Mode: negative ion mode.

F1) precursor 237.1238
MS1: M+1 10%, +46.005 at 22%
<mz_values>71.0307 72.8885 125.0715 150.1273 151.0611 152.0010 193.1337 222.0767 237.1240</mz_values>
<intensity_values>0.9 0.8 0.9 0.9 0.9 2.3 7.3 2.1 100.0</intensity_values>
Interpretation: Low-mass fragments fit 150.1273 C10H16N-, 125.0715 C6H9N2O-. RT 469 s. CE 35.

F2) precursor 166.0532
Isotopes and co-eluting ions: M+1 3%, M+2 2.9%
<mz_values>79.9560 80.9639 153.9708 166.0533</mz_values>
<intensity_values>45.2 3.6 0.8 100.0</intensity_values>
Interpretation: Likely inorganic or metal-containing ion. A better scan would help confirm this. Estimated probability 0.78. RT 477 s. CE 35.

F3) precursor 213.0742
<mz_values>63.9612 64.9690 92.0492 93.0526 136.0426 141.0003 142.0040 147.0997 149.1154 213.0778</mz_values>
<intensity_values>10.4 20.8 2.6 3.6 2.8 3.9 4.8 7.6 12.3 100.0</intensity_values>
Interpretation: Low-mass fragments fit 92.0492 C6H6N-. The spectrum may be mixed. RT 481 s. CE 35.

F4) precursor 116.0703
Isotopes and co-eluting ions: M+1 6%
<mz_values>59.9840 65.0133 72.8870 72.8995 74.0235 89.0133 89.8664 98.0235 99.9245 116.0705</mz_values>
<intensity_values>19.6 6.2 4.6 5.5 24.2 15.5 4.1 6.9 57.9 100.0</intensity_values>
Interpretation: Losses from the precursor: C3H6 to 74.0235. Low-mass fragments fit 74.0235 C2H4NO2-. RT 486 s. CE 35.

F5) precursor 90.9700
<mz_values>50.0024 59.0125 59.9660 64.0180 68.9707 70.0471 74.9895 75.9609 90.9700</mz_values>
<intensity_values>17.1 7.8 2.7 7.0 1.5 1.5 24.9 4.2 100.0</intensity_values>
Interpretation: No confident match or formula. RT 481 s. CE 35.

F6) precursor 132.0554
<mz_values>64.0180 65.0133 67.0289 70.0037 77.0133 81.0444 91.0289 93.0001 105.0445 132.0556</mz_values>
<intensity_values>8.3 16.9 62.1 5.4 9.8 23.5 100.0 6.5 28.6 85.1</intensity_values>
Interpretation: Losses from the precursor: HCN to 105.0445. Low-mass fragments fit 105.0445 C6H5N2-, 91.0289 C5H3N2-, 64.0180 C4H2N-. RT 483 s. CE 35.

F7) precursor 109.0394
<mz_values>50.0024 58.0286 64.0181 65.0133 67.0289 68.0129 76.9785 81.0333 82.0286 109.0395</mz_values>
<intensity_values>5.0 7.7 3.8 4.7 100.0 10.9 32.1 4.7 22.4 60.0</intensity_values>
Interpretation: Losses from the precursor: HCN to 82.0286, C2H2O to 67.0289. Low-mass fragments fit 82.0286 C4H4NO-, 68.0129 C3H2NO-, 67.0289 C3H3N2-. RT 474 s. CE 35.

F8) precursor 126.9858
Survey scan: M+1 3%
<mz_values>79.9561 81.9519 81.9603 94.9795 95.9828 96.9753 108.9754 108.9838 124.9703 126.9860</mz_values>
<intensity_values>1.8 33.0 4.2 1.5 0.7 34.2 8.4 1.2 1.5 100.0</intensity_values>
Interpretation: Likely inorganic or metal-containing ion. Estimated probability 0.80. RT 483 s. CE 35.

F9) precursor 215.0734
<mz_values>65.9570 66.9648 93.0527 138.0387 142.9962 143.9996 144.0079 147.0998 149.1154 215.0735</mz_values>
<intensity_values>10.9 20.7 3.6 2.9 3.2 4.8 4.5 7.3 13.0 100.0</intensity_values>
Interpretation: No confident match or formula. RT 474 s. CE 35.

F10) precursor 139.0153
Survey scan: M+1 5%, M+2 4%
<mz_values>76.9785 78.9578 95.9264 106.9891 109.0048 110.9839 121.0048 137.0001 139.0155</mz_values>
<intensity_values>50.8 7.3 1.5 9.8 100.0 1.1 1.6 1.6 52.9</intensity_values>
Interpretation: C3H8O4P-; most likely C3H9O4P as [M-H]-. No structure assigned. Estimated probability 0.86. RT 486 s. CE 35.
Assigned peaks: 139.0155 precursor; 109.0048 C2H6O3P- (loss of CH2O); 106.9891 C2H4O3P- (loss of CH4O); 78.9578 O3P- (loss of C3H8O)
Chance of each structure for C3H9O4P [M-H]-: Isopropyl dihydrogen phosphate, CC(C)OP(=O)(O)O, p=0.14; 2-methoxyethylphosphonic acid, COCCP(=O)(O)O, p=0.09; Trimethyl phosphate, COP(=O)(OC)OC, p=0.08; 1-hydroxypropan-2-ylphosphonic acid, CC(CO)P(=O)(O)O, p=0.07; 2-hydroxyethyl(hydroxymethyl)phosphinic acid, O=P(O)(CO)CCO, p=0.04; none of these, p=0.58

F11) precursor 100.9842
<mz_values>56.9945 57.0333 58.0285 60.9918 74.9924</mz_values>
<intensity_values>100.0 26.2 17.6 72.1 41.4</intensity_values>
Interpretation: Losses from the precursor: CO2 to 56.9945. RT 483 s. CE 35.

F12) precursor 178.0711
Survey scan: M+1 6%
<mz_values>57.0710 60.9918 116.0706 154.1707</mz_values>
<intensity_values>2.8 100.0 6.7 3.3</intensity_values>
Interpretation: Tentative composition C6H12NO5-. Another ion of the same compound would help confirm this. Estimated probability 0.75. RT 482 s. CE 35.
Assigned peaks: 116.0706 C5H10NO2- (loss of CH2O3); 60.9918 CHO3-

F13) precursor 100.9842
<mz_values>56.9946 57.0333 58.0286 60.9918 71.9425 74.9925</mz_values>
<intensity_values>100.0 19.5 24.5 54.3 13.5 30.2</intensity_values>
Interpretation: Losses from the precursor: CO2 to 56.9946. RT 472 s. CE 35.

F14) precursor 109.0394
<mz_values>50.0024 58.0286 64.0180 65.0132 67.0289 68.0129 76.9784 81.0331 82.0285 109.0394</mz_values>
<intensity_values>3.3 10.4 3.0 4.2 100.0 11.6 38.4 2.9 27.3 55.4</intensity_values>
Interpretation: Losses from the precursor: HCN to 82.0285, C2H2O to 67.0289. Low-mass fragments fit 82.0285 C4H4NO-, 68.0129 C3H2NO-, 67.0289 C3H3N2-. RT 486 s. CE 35.

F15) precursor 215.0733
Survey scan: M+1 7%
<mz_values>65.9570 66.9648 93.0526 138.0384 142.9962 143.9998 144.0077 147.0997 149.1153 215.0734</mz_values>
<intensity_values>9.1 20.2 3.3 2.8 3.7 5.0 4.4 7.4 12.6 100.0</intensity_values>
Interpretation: Not annotated. RT 485 s. CE 35.

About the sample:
Instrument: Q Exactive
Study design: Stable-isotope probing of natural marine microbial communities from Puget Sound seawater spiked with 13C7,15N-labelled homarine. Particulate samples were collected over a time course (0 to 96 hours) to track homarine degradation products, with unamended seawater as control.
Time: 96 hours
Treatment: 13C7,15N-labelled homarine
Dose: 90 nM
Method: HILIC negative mode DDA
Latitude and longitude as deposited: 48.15 N, 123.01 W
Material: marine particulate matter on filter
Setting: Puget Sound seawater, 8 m depth, summer
Study: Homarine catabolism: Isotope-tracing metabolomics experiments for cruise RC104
